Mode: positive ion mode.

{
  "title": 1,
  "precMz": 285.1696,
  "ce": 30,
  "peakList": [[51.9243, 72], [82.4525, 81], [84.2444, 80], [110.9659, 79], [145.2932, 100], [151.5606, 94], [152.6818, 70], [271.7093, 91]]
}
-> Ion formula probably C15H25O5+. A better scan would help confirm this. Much of the strong signal is not assigned to this ion. tR 2.3 min.

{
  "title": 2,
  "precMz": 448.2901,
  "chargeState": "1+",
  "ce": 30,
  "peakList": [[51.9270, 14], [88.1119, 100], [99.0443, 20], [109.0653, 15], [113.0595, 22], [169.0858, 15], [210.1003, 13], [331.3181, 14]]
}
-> Fragments with one fitting formula: 169.0858 C9H13O3+, 113.0595 C6H9O2+, 99.0443 C5H7O2+, 88.1119 C5H14N+. tR 2.3 min.

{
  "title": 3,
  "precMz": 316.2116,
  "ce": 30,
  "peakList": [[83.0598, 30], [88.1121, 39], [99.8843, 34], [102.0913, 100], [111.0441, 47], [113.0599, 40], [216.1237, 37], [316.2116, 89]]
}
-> Ion formula probably C16H30NO5+. Confidence 0.62. The spectrum may be mixed. tR 2.3 min.
Assigned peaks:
  88.1121 C5H14N+
  102.0913 C5H12NO+
  111.0441 C6H7O2+
  113.0599 C6H9O2+
  316.2116 C16H30NO5+ (precursor)

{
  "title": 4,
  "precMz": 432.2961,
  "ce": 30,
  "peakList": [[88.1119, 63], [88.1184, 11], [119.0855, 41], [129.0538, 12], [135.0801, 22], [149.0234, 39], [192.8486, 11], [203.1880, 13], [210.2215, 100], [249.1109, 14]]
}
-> Ion formula probably C22H42NO7+. A better scan would help confirm this. Confidence 0.71. The spectrum may be mixed. tR 2.3 min.
Assigned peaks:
  88.1119 C5H14N+
  119.0855 C9H11+
  129.0538 C6H9O3+
  135.0801 C9H11O+
  149.0234 C8H5O3+
  210.2215 C14H28N+

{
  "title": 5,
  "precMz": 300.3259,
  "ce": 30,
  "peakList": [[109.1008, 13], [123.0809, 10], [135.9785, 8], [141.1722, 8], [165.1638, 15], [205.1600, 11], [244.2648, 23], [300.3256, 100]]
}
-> Ion formula probably C19H42NO+. A better scan would help confirm this. The spectrum may be mixed. tR 2.3 min.

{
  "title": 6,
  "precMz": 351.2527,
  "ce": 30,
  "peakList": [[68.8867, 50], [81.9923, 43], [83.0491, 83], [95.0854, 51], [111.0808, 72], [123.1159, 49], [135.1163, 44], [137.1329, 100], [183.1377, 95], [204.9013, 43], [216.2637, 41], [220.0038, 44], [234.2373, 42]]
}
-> Ion formula probably C21H35O4+. Confidence 0.75. The spectrum may be mixed. tR 2.3 min.
Assigned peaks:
  83.0491 C5H7O+
  95.0854 C7H11+
  111.0808 C7H11O+
  123.1159 C9H15+
  135.1163 C10H15+
  137.1329 C10H17+
  183.1377 C11H19O2+

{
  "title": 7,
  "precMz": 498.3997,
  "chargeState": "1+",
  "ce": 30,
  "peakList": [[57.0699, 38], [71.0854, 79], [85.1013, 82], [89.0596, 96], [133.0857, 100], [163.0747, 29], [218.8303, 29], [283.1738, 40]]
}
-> Tentatively CCCCCCCCCCCOCCOCCOCCOCCOCCOCCOCCO or a related isomer (C25H52O8, [M+NH4]+). Confidence 0.52. tR 2.3 min.
Chance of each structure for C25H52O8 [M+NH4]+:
  CCCCCCCCCCOCC(C)OCCOCCOCCOCCOCCOCCO, p=0.30
  CCCCCCCCCCCOCCOCCOCCOCCOCCOCCOCCO, p=0.12
  not listed, p=0.58
Assigned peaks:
  57.0699 C4H9+
  71.0854 C5H11+
  85.1013 C6H13+
  89.0596 C4H9O2+
  133.0857 C6H13O3+
  163.0747 C10H11O2+
  283.1738 C12H27O7+

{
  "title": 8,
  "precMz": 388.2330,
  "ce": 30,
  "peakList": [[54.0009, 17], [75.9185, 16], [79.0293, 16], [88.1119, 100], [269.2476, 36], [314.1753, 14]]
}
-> Ion formula probably C19H34NO7+. This ion alone may not settle the call. Confidence 0.76. The spectrum may be mixed. tR 2.3 min.
Assigned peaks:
  88.1119 C5H14N+
  269.2476 C17H33O2+

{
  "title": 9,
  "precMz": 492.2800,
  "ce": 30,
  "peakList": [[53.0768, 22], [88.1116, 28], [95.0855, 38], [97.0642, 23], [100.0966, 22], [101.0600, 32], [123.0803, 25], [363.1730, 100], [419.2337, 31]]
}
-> Fragments with one fitting formula: 123.0803 C8H11O+, 97.0642 C6H9O+, 95.0855 C7H11+, 88.1116 C5H14N+. The spectrum may be mixed. tR 2.3 min.

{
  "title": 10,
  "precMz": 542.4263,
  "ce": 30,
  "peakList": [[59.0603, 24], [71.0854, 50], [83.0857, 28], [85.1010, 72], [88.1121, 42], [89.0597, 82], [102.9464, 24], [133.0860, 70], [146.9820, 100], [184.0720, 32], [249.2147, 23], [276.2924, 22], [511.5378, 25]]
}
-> Fragments with one fitting formula: 133.0860 C6H13O3+, 89.0597 C4H9O2+, 88.1121 C5H14N+, 85.1010 C6H13+, 83.0857 C6H11+, 71.0854 C5H11+, 59.0603 C2H7N2+. Possible markers: 133.0860 (polyethylene glycol unit), 89.0597 (polyethylene glycol unit). tR 2.3 min.

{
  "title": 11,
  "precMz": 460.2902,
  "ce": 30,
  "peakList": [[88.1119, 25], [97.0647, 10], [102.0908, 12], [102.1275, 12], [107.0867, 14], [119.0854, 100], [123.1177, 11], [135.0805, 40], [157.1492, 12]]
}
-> Ion formula probably C23H42NO8+. This spectrum alone may not be enough to confirm it. Confidence 0.50. The spectrum may be mixed. tR 2.3 min.
Assigned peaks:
  97.0647 C6H9O+
  119.0854 C9H11+
  135.0805 C9H11O+

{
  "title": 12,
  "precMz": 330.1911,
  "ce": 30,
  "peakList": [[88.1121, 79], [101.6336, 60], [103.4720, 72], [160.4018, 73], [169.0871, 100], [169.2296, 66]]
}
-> Ion formula probably C16H28NO6+. A better scan would help confirm this. Much of the strong signal is not assigned to this ion. The spectrum may be mixed. tR 2.3 min.

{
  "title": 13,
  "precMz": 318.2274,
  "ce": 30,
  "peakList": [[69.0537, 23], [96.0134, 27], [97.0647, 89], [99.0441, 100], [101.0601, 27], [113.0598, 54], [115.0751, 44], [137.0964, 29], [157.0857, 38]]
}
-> Ion formula probably C16H32NO5+. Confidence 0.83. The spectrum may be mixed. tR 2.3 min.
Assigned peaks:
  97.0647 C6H9O+
  99.0441 C5H7O2+
  101.0601 C5H9O2+
  113.0598 C6H9O2+
  115.0751 C6H11O2+
  137.0964 C9H13O+
  157.0857 C8H13O3+

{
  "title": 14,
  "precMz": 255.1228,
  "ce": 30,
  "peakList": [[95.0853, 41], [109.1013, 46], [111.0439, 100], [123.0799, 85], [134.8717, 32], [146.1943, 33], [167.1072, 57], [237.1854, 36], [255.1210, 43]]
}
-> Ion formula probably C13H19O5+. A better scan would help confirm this. Confidence 0.80. The spectrum may be mixed. tR 2.3 min.
Assigned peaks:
  95.0853 C7H11+
  109.1013 C8H13+
  111.0439 C6H7O2+
  123.0799 C8H11O+
  167.1072 C10H15O2+
  255.1210 C13H19O5+ (precursor)

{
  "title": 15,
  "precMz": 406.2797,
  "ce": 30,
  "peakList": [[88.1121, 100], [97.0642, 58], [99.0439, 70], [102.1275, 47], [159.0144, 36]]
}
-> Ion formula probably C20H40NO7+. A better scan would help confirm this. Confidence 0.83. The spectrum may be mixed. tR 2.3 min.
Assigned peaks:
  88.1121 C5H14N+
  97.0642 C6H9O+
  99.0439 C5H7O2+
  102.1275 C6H16N+

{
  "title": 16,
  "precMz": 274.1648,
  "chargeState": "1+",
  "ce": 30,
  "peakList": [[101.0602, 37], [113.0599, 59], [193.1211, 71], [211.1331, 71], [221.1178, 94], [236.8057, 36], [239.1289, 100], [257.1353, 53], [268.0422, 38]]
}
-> Likely formula C13H20O5 ([M+NH4]+, ion C13H24NO5+). Confidence 0.97. tR 2.3 min.
Assigned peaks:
  101.0602 C5H9O2+
  113.0599 C6H9O2+
  193.1211 C12H17O2+
  211.1331 C12H19O3+
  221.1178 C13H17O3+

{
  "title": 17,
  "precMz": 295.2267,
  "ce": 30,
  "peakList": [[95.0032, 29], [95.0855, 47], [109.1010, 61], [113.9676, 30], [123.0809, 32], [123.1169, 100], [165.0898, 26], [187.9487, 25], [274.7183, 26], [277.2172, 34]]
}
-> Ion formula C18H31O3+; adduct and structure open. Confidence 0.99. The spectrum may be mixed. tR 2.3 min.
Assigned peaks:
  95.0855 C7H11+
  109.1010 C8H13+
  123.0809 C8H11O+
  123.1169 C9H15+
  165.0898 C10H13O2+

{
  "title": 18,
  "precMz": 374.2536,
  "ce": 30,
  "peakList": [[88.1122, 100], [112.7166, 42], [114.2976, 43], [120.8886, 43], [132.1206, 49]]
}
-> Ion formula probably C19H36NO6+. A better scan would help confirm this. Much of the strong signal is not assigned to this ion. The spectrum may be mixed. tR 2.3 min.

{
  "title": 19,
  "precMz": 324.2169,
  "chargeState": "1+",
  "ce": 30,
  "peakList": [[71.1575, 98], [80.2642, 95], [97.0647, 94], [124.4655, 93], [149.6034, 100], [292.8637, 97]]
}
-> Ion formula C18H30NO4+; adduct and structure open. A better scan would help confirm this. Much of the strong signal is not assigned to this ion. The spectrum may be mixed. tR 2.3 min.

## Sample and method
Organism or sample type: Caenorhabditis elegans
Instrument: Thermo Orbitrap ID-X Tribrid
Sample: medium: NGM plates with OP50, 51 mM NaCl; time: day 1 adult; method: positive mode lipidomics, C18; material: whole worms (day 1 adults); genotype: osm-8(dr170) mutant; chromatography: Reversed phase; Thermo Accucore Vanquish C18+ UHPLC (100 x 2.1mm, 1.5um)
Project: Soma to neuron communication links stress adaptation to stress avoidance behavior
